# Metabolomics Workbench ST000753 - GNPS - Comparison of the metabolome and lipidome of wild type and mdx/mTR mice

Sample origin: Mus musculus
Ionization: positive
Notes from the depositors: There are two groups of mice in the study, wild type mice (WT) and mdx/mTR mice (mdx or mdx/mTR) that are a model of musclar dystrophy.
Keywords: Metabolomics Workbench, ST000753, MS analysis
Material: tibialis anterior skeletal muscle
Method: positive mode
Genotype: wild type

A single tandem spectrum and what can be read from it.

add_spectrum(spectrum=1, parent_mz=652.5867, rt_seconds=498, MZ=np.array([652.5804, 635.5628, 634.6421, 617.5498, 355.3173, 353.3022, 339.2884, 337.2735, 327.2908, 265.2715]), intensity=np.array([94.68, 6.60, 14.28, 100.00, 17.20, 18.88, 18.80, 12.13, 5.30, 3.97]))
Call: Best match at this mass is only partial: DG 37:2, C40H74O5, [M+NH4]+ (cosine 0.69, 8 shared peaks). No confident formula. Precursor loses H2O + NH3 to 617.5498.
